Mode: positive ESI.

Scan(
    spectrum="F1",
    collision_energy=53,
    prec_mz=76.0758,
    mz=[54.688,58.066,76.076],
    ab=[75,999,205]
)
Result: [M+H]+ of C3H9NO; best candidate, uncertain: N-Methylethanolamine, CNCCO. This scan alone may not settle the call. The spectrum may be mixed. RT = 22.4 min.
Ranked candidates for C3H9NO [M+H]+: N-Methylethanolamine, CNCCO, p=69%; Trimethylamine N-oxide, C[N+](C)(C)[O-], p=4%; other, p=27%
Peaks: 76.076: C3H10NO+ (precursor); 58.066: C3H8N+ (loss of H2O)

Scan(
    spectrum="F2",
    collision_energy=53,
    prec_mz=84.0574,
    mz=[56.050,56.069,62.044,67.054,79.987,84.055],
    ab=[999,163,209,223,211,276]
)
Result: By mass alone: 67.054 C5H7+, 56.050 C3H6N+. The spectrum may be mixed. RT = 20.3 min

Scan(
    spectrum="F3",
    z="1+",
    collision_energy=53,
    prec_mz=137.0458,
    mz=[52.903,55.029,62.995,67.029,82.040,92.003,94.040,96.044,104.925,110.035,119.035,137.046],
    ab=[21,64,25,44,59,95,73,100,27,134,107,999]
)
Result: [M+H]+ of C5H4N4O, probably Hypoxanthine, Oc1ncnc2nc[nH]c12. Class: Imidazopyrimidines. RT = 21.0 min.
Ranked candidates for C5H4N4O [M+H]+: Hypoxanthine, Oc1ncnc2nc[nH]c12, p=78%; Allopurinol, Oc1ncnc2n[nH]cc12, p=5%; other, p=17%
Peaks: 137.046: C5H5N4O+ (precursor); 119.035: C5H3N4+ (loss of H2O); 110.035: C4H4N3O+ (loss of HCN); 94.040: C4H4N3+ (loss of HNCO); 82.040: C3H4N3+ (loss of C2HNO); 67.029: C3H3N2+ (loss of C2H2N2O); 55.029: C2H3N2+ (loss of C3H2N2O)

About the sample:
MS platform: Thermo Q Exactive Orbitrap
Study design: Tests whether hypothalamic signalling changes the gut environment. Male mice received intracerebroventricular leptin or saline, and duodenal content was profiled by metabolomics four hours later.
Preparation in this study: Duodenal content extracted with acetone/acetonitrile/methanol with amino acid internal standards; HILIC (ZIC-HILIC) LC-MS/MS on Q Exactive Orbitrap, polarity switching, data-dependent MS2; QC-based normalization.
Run type: pooled QC
This injection: chromatography: HILIC; Merck SeQuant ZIC-HILIC (150 x 2.1 mm, 5 µm); sample source: Quality Control; material: Duodenum
Study: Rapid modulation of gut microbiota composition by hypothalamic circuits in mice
